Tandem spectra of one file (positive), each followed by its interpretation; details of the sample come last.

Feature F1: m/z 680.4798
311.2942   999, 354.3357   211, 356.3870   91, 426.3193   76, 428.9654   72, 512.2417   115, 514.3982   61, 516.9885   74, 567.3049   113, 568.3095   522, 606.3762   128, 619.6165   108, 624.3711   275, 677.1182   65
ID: Tentative composition C42H67NO4P+. This ion alone may not settle the call. Retention 61.3 min.

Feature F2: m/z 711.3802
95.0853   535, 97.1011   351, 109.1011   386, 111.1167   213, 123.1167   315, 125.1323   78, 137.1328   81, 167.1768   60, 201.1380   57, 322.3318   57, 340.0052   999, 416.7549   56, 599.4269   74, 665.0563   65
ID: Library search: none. No confident formula. Small ions: 137.1328 C10H17+, 125.1323 C9H17+, 123.1167 C9H15+, 111.1167 C8H15+, 109.1011 C8H13+, 97.1011 C7H13+, 95.0853 C7H11+. Retention 61.4 min.

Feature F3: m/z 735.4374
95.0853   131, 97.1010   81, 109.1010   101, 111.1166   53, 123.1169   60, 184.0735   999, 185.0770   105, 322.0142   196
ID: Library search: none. No confident formula. Small ions: 123.1169 C9H15+, 111.1166 C8H15+, 109.1010 C8H13+, 97.1010 C7H13+, 95.0853 C7H11+. Retention 61.6 min.

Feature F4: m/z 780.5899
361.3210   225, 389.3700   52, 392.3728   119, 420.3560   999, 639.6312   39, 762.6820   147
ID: Composition C45H83NO7P+; not identified further. A better scan would help confirm this. Retention 61.6 min.

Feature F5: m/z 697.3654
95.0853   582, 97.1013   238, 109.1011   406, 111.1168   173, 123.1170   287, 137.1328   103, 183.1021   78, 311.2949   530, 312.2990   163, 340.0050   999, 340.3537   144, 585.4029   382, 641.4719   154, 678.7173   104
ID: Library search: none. No confident formula. Small ions: 137.1328 C10H17+, 123.1170 C9H15+, 111.1168 C8H15+, 109.1011 C8H13+, 97.1013 C7H13+, 95.0853 C7H11+. Retention 61.7 min.

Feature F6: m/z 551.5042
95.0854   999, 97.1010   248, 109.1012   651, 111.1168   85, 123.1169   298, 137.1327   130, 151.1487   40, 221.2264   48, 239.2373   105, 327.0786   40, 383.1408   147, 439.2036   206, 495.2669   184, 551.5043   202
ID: Composition C35H67O4+; not identified further. Class: Glycerolipids. Confidence 1.00. Retention 61.8 min.
Peak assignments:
- 95.0854 C7H11+
- 97.1010 C7H13+
- 109.1012 C8H13+
- 111.1168 C8H15+
- 123.1169 C9H15+
- 137.1327 C10H17+
- 151.1487 C11H19+
- 221.2264 C16H29+
- 239.2373 C16H31O+
- 551.5043 C35H67O4+ precursor

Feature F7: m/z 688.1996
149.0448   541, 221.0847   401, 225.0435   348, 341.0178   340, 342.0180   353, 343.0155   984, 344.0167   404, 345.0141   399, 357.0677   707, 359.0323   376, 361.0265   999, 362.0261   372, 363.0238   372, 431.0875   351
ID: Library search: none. No confident formula. Small ions: 149.0448 C5H9O5+. Retention 61.8 min.

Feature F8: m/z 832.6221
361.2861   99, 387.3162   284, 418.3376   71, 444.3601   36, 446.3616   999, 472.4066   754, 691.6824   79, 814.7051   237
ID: Composition C49H87NO7P+; not identified further. Class: Glycerophospholipids. A better scan would help confirm this. Confidence 0.95. Retention 61.9 min.
Peak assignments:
- 361.2861 C20H42O3P+
- 446.3616 C28H48NO3+

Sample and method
Organism: Homo sapiens
MS platform: LTQ Orbitrap Velos
Sample: time: 24 h; method: lipidomics, positive mode, HSS T3 column, LTQ Orbitrap Velos; material: primary human microvascular endothelial cells; treatment: mock infection; extract: MPLEx chloroform phase (lipids)
Dataset: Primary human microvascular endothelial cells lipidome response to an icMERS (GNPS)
Tags: omics, lipidomics, MERS-CoV
